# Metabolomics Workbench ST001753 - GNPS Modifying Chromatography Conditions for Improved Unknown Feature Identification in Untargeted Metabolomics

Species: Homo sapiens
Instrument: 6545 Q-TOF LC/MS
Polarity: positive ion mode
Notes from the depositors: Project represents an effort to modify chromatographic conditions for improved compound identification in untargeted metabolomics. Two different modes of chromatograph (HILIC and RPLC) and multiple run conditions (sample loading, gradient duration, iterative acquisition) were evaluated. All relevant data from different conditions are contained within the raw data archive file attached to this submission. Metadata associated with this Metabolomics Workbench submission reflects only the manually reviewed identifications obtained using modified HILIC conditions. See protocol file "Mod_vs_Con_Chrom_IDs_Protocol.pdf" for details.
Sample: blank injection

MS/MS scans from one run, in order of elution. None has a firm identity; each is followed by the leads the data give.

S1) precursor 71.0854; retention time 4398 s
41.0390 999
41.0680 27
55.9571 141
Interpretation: Ion formula C5H11+; adduct and structure open. (p = 0.99).
Annotated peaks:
  41.0390 C3H5+ (C2H6 lost)

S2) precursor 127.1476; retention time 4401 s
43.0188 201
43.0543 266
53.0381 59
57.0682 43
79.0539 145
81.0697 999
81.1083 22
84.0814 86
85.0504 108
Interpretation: Best ion formula, uncertain: C9H19+. This spectrum alone may not be enough to confirm it. Some main peaks are unassigned, so the spectrum may be mixed.

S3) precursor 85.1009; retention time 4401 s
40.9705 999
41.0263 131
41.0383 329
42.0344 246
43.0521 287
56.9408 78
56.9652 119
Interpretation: Ion formula C6H13+; adduct and structure open. Some main peaks are unassigned, so the spectrum may be mixed.

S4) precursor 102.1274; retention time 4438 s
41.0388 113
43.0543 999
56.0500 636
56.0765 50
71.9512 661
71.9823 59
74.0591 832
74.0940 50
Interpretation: Ion formula C6H16N+; adduct and structure open.

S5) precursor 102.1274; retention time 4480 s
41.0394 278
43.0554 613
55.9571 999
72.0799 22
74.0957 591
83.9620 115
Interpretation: Ion formula C6H16N+; adduct and structure open. Likely class: Organonitrogen compounds. (p = 1.00).
Annotated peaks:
  74.0957 C4H12N+ (C2H4 lost)
  43.0554 C3H7+ (C3H9N lost)
  41.0394 C3H5+ (C3H11N lost)

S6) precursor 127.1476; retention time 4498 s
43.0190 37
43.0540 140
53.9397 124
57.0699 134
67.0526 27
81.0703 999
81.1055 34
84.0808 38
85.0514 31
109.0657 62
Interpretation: Best ion formula, uncertain: C9H19+. This spectrum alone may not be enough to confirm it. Some main peaks are unassigned, so the spectrum may be mixed.

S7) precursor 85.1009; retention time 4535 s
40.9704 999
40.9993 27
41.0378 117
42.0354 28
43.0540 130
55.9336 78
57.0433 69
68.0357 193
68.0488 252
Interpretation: Ion formula C6H13+; adduct and structure open. Some main peaks are unassigned, so the spectrum may be mixed.

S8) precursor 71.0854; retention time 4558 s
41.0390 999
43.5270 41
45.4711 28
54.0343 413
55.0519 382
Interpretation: Ion formula C5H11+; adduct and structure open. (p = 1.00).
Annotated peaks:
  41.0390 C3H5+ (C2H6 lost)

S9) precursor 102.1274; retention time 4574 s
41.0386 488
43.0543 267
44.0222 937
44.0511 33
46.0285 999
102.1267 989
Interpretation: Best ion formula, uncertain: C6H16N+. Some main peaks are unassigned, so the spectrum may be mixed.

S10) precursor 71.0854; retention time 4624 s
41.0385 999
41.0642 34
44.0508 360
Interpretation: Ion formula C5H11+; adduct and structure open. (p = 0.93).
Annotated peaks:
  41.0385 C3H5+ (C2H6 lost)

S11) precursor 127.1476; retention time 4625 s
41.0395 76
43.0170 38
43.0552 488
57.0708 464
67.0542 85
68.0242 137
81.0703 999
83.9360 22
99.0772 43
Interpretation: Ion formula C9H19+; adduct and structure open. Some main peaks are unassigned, so the spectrum may be mixed.

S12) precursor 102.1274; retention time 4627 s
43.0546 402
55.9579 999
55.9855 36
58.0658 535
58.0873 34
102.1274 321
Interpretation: Ion C6H16N+, likely [M+H]+ of C6H15N; structure open.

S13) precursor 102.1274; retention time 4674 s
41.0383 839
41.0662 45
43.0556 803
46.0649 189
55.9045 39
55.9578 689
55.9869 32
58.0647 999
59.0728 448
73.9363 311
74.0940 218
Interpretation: Ion formula C6H16N+; adduct and structure open. Likely class: Organonitrogen compounds. This scan alone may not settle the call. (p = 0.98).
Annotated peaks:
  58.0647 C3H8N+ (C3H8 lost)
  46.0649 C2H8N+ (C4H8 lost)
  41.0383 C3H5+ (C3H11N lost)

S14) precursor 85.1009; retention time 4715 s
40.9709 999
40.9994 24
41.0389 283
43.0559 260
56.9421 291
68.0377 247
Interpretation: Ion formula C6H13+; adduct and structure open. Some main peaks are unassigned, so the spectrum may be mixed.

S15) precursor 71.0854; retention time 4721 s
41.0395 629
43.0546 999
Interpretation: Ion formula C5H11+; adduct and structure open. (p = 1.00).
Annotated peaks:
  43.0546 C3H7+ (C2H4 lost)
  41.0395 C3H5+ (C2H6 lost)

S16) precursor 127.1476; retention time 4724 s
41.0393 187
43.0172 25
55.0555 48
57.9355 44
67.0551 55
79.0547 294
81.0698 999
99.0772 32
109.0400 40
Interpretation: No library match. No formula scored well. By mass alone: 41.0393 C3H5+.

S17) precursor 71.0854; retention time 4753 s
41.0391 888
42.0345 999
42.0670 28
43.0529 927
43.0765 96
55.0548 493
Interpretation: Ion formula C5H11+; adduct and structure open. This scan alone may not settle the call.

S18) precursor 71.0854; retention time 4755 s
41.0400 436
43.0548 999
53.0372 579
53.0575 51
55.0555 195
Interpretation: Ion formula C5H11+; adduct and structure open. This scan alone may not settle the call.

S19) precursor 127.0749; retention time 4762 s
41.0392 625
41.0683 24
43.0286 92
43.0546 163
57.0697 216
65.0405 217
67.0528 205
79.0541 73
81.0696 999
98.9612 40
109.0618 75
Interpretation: Ion C7H11O2+, likely [M+H]+ of C7H10O2; structure open. (p = 0.87).
Annotated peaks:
  81.0696 C6H9+ (CH2O2 lost)
  79.0541 C6H7+ (CH4O2 lost)
  57.0697 C4H9+ (C3H2O2 lost)
  43.0546 C3H7+ (C4H4O2 lost)
  41.0392 C3H5+ (C4H6O2 lost)

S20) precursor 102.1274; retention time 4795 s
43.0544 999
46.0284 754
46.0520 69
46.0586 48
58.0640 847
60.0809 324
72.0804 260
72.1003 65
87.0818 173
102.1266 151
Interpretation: Ion formula C6H16N+; adduct and structure open. This scan alone may not settle the call.

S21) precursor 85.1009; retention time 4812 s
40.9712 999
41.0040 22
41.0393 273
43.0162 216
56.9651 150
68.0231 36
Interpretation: Ion formula C6H13+; adduct and structure open. Some main peaks are unassigned, so the spectrum may be mixed.

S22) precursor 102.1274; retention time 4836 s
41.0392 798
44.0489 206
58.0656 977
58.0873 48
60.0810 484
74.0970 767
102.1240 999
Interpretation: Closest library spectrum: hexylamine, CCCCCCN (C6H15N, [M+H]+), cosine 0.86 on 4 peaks; too weak to name it. Candidate ion formulas, none certain: C6H16N+ 0.89. Assuming C6H16N+: assigned ions: 74.0970 C4H12N+, 60.0810 C3H10N+, 58.0656 C3H8N+, 44.0489 C2H6N+, 41.0392 C3H5+. Losses from the precursor: C2H4 to 74.0970, C3H6 to 60.0810.

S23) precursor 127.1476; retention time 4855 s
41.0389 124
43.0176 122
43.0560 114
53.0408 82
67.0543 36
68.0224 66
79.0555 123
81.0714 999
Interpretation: Best ion formula, uncertain: C9H19+. This spectrum alone may not be enough to confirm it. Some main peaks are unassigned, so the spectrum may be mixed.

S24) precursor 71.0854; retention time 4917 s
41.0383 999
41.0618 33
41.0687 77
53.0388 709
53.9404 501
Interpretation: Ion formula C5H11+; adduct and structure open.

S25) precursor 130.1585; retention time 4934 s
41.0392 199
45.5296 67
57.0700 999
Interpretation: Ion formula C8H20N+; adduct and structure open. Likely class: Organonitrogen compounds. (p = 1.00).
Annotated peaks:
  57.0700 C4H9+ (C4H11N lost)
  41.0392 C3H5+ (C5H15N lost)

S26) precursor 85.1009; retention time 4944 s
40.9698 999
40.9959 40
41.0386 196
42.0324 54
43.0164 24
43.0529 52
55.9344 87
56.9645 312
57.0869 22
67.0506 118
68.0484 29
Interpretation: Ion formula C6H13+; adduct and structure open. Some main peaks are unassigned, so the spectrum may be mixed.

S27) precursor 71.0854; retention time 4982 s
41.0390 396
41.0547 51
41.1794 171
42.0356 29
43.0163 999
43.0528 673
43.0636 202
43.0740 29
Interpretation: Ion formula C5H11+; adduct and structure open. This scan alone may not settle the call. Some main peaks are unassigned, so the spectrum may be mixed.

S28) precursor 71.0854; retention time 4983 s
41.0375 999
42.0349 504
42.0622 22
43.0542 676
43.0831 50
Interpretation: Ion formula C5H11+; adduct and structure open. (p = 0.99).
Annotated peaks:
  43.0542 C3H7+ (C2H4 lost)
  41.0375 C3H5+ (C2H6 lost)

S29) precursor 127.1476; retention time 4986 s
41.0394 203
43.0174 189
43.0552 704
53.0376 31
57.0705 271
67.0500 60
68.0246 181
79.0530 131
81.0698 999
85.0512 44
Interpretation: Ion formula C9H19+; adduct and structure open. Some main peaks are unassigned, so the spectrum may be mixed.
